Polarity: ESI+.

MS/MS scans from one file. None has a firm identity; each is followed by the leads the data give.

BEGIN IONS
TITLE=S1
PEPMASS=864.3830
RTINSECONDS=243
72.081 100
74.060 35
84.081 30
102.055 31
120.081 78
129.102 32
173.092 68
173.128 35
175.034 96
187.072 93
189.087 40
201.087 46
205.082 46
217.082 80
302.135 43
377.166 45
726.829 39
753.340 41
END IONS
By mass alone: 173.128 C8H17N2O2+, 173.092 C7H13N2O3+, 129.102 C6H13N2O+, 120.081 C8H10N+, 102.055 C4H8NO2+, 84.081 C5H10N+, 74.060 C3H8NO+, 72.081 C4H10N+. Possible markers: 120.081 (phenylalanine immonium), 84.081 (lysine or pipecolate immonium). Formula: undetermined. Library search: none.

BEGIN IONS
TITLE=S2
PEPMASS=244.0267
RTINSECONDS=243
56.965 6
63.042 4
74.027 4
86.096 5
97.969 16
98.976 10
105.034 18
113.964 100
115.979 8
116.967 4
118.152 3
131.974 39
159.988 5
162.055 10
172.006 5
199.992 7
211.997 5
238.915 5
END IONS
Losses from the precursor: C6H10O4 to 97.969. Formula: undetermined. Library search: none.

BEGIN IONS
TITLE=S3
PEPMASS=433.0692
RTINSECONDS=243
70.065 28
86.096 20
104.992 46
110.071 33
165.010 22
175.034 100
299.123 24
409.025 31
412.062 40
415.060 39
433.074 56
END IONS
Losses from the precursor: H2O to 415.060. By mass alone: 110.071 C5H8N3+, 86.096 C5H12N+, 70.065 C4H8N+. Possible markers: 110.071 (histidine immonium), 86.096 (leucine or isoleucine immonium), 70.065 (proline immonium). Formula: undetermined. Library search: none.

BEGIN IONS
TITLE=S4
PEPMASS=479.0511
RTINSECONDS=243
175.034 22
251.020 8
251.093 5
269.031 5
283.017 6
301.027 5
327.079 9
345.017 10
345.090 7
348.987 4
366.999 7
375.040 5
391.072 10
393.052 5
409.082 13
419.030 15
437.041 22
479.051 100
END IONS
Losses from the precursor: C2H2O to 437.041, C2H4O2 to 419.030, C3H2O3 to 393.052. Formula: undetermined. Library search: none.

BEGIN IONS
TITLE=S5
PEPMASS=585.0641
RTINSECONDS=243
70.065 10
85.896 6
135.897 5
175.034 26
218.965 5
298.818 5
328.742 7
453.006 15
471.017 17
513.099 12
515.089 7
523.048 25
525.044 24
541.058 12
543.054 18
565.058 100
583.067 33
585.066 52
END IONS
Losses from the precursor: HF to 565.058, C2H2O to 543.054, C2H4O2 to 525.044. By mass alone: 70.065 C4H8N+. Formula: undetermined. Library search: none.

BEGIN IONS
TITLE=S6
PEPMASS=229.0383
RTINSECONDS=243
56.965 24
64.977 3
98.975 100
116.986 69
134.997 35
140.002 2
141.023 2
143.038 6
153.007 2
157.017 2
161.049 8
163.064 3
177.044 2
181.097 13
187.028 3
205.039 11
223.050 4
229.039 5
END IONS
Probably not a sample metabolite as such: calcium adduct ion, CaC8H13O5+.

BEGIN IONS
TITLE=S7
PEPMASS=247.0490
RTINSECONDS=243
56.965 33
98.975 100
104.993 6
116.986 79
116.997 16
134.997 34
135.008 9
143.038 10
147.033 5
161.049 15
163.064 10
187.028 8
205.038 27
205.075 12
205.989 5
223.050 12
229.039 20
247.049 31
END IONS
Probably not a sample metabolite as such: calcium adduct ion, CaC8H15O6+.

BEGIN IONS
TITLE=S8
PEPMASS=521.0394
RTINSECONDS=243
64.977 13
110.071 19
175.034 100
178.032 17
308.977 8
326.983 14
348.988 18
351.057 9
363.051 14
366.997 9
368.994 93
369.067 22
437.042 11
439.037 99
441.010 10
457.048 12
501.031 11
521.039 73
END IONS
By mass alone: 110.071 C5H8N3+. Possible markers: 110.071 (histidine immonium). Formula: undetermined. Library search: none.

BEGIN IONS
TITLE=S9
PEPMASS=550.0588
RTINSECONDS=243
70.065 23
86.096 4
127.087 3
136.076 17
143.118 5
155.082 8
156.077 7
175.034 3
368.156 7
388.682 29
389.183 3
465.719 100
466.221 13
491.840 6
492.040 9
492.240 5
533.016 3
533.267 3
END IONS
By mass alone: 156.077 C6H10N3O2+, 155.082 C7H11N2O2+, 136.076 C8H10NO+, 70.065 C4H8N+. Possible markers: 136.076 (tyrosine immonium), 70.065 (proline immonium). Formula: undetermined. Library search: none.

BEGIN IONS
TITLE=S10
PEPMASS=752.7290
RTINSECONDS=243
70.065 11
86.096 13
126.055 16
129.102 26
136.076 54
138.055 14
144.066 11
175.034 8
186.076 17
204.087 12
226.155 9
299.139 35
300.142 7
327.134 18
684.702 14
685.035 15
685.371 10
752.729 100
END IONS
By mass alone: 144.066 C6H10NO3+, 138.055 C7H8NO2+, 136.076 C8H10NO+, 129.102 C6H13N2O+, 126.055 C6H8NO2+, 86.096 C5H12N+, 70.065 C4H8N+. Possible markers: 136.076 (tyrosine immonium), 86.096 (leucine or isoleucine immonium), 70.065 (proline immonium). Formula: undetermined. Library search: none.

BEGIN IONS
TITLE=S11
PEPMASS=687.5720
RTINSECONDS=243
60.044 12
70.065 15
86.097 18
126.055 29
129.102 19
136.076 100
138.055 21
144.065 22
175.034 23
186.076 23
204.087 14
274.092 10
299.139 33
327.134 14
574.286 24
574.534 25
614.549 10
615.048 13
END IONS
By mass alone: 144.065 C6H10NO3+, 138.055 C7H8NO2+, 136.076 C8H10NO+, 129.102 C6H13N2O+, 126.055 C6H8NO2+, 86.097 C5H12N+, 70.065 C4H8N+, 60.044 C2H6NO+. Possible markers: 136.076 (tyrosine immonium), 86.097 (leucine or isoleucine immonium). Formula: undetermined. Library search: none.

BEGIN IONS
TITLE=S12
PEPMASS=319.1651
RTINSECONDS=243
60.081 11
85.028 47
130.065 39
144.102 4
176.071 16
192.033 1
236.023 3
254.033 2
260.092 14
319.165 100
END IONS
[M+H]+ of C17H22N2O4, probably C[N+](C)(C)CC(CC(=O)[O-])OC(=O)Cc1c[nH]c2ccccc12.
Structure candidates for C17H22N2O4 [M+H]+, most likely first: C[N+](C)(C)CC(CC(=O)[O-])OC(=O)Cc1c[nH]c2ccccc12 (0.71) | not listed (0.29)
Assigned peaks: m/z 60.081 C3H10N+ protonated trimethylamine | m/z 85.028 C4H5O2+ acylcarnitine marker | m/z 130.065 C9H8N+ indolylmethyl (quinolinium) | m/z 144.102 C7H14NO2+ (*C(CC(=O)[O-])C[N+](C)(C)C) | m/z 176.071 C10H10NO2+ (*OC(=O)Cc1c[nH]c2ccccc12) | m/z 260.092 C14H14NO4+ loss of C3H9N | m/z 319.165 C17H23N2O4+ (precursor)

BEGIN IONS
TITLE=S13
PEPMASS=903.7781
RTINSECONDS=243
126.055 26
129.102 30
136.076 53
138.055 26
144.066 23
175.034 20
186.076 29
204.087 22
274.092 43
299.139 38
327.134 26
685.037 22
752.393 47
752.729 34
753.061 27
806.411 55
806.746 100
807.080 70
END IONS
By mass alone: 144.066 C6H10NO3+, 138.055 C7H8NO2+, 136.076 C8H10NO+, 129.102 C6H13N2O+, 126.055 C6H8NO2+. Possible markers: 136.076 (tyrosine immonium). Formula: undetermined. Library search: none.

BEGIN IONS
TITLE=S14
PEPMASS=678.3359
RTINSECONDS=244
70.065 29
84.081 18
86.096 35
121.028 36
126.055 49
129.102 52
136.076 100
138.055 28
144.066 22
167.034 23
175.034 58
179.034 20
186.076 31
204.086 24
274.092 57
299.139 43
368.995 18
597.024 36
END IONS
By mass alone: 144.066 C6H10NO3+, 138.055 C7H8NO2+, 136.076 C8H10NO+, 129.102 C6H13N2O+, 126.055 C6H8NO2+, 86.096 C5H12N+, 84.081 C5H10N+, 70.065 C4H8N+. Possible markers: 136.076 (tyrosine immonium), 86.096 (leucine or isoleucine immonium), 84.081 (lysine or pipecolate immonium). Formula: undetermined. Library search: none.

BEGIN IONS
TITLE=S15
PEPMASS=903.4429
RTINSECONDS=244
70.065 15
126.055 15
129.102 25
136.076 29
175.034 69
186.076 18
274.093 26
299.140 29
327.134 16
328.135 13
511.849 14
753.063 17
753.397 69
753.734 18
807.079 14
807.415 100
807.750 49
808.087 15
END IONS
By mass alone: 136.076 C8H10NO+, 129.102 C6H13N2O+, 126.055 C6H8NO2+, 70.065 C4H8N+. Possible markers: 136.076 (tyrosine immonium), 70.065 (proline immonium). Formula: undetermined. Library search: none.

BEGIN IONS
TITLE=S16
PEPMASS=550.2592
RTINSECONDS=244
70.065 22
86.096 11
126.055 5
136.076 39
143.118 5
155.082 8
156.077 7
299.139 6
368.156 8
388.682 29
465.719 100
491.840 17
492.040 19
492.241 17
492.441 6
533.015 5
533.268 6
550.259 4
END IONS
By mass alone: 156.077 C6H10N3O2+, 155.082 C7H11N2O2+, 143.118 C7H15N2O+, 136.076 C8H10NO+, 86.096 C5H12N+, 70.065 C4H8N+. Possible markers: 136.076 (tyrosine immonium), 70.065 (proline immonium). Formula: undetermined. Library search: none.

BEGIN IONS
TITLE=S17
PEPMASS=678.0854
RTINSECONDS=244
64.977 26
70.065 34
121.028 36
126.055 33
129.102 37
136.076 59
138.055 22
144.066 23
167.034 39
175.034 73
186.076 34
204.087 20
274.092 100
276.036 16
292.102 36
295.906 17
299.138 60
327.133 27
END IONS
By mass alone: 144.066 C6H10NO3+, 138.055 C7H8NO2+, 136.076 C8H10NO+, 129.102 C6H13N2O+, 126.055 C6H8NO2+, 70.065 C4H8N+. Possible markers: 136.076 (tyrosine immonium), 70.065 (proline immonium). Formula: undetermined. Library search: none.

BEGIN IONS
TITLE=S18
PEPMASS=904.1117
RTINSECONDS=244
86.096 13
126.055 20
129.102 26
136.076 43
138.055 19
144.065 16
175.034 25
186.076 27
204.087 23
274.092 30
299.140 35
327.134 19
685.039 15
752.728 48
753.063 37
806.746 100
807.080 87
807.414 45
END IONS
By mass alone: 144.065 C6H10NO3+, 138.055 C7H8NO2+, 136.076 C8H10NO+, 129.102 C6H13N2O+, 126.055 C6H8NO2+, 86.096 C5H12N+. Possible markers: 136.076 (tyrosine immonium). Formula: undetermined. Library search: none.

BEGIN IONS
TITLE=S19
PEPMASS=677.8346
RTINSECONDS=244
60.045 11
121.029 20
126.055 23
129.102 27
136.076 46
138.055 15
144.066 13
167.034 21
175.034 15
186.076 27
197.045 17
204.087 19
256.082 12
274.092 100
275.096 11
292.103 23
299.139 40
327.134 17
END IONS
By mass alone: 144.066 C6H10NO3+, 138.055 C7H8NO2+, 136.076 C8H10NO+, 129.102 C6H13N2O+, 126.055 C6H8NO2+, 60.045 C2H6NO+. Possible markers: 136.076 (tyrosine immonium). Formula: undetermined. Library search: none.

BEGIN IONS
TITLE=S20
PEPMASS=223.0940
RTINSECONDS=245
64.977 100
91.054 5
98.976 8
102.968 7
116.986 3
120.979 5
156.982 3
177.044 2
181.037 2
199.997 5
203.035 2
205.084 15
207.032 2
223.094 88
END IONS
Losses from the precursor: H2O to 205.084. Formula: undetermined. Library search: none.

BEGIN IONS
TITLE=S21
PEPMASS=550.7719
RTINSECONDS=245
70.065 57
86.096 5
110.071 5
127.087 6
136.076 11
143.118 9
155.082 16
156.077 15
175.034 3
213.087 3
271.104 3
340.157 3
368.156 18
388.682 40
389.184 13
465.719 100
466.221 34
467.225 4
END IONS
By mass alone: 156.077 C6H10N3O2+, 155.082 C7H11N2O2+, 143.118 C7H15N2O+, 136.076 C8H10NO+, 127.087 C6H11N2O+, 110.071 C5H8N3+, 86.096 C5H12N+, 70.065 C4H8N+. Possible markers: 70.065 (proline immonium). Formula: undetermined. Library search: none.

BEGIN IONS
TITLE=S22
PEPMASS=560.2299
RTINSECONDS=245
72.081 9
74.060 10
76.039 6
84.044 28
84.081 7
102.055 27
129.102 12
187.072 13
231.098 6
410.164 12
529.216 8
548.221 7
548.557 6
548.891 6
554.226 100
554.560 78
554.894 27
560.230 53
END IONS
By mass alone: 129.102 C6H13N2O+, 102.055 C4H8NO2+, 84.081 C5H10N+, 84.044 C4H6NO+, 76.039 C2H6NO2+, 74.060 C3H8NO+, 72.081 C4H10N+. Possible markers: 84.044 (glutamate or glutamine fragment). Formula: undetermined. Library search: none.

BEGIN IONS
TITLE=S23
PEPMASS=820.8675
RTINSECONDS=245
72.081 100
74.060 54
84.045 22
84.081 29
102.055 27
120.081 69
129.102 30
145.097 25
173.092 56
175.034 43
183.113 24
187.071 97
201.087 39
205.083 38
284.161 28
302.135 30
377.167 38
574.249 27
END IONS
By mass alone: 173.092 C7H13N2O3+, 145.097 C6H13N2O2+, 129.102 C6H13N2O+, 120.081 C8H10N+, 102.055 C4H8NO2+, 84.081 C5H10N+, 84.045 C4H6NO+, 74.060 C3H8NO+, 72.081 C4H10N+. Possible markers: 120.081 (phenylalanine immonium), 84.081 (lysine or pipecolate immonium), 84.045 (glutamate or glutamine fragment). Formula: undetermined. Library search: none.

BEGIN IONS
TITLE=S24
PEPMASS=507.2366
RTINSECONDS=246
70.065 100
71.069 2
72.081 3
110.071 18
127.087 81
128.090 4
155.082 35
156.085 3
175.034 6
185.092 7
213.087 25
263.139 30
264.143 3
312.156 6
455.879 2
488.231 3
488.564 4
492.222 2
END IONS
By mass alone: 155.082 C7H11N2O2+, 127.087 C6H11N2O+, 110.071 C5H8N3+, 70.065 C4H8N+. Possible markers: 110.071 (histidine immonium), 70.065 (proline immonium). Formula: undetermined. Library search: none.

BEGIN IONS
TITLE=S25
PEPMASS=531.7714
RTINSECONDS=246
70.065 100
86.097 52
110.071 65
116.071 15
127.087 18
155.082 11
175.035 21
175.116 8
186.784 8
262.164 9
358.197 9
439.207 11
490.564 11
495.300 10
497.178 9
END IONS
By mass alone: 155.082 C7H11N2O2+, 127.087 C6H11N2O+, 116.071 C5H10NO2+, 110.071 C5H8N3+, 86.097 C5H12N+, 70.065 C4H8N+. Possible markers: 110.071 (histidine immonium), 86.097 (leucine or isoleucine immonium), 70.065 (proline immonium). Formula: undetermined. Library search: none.
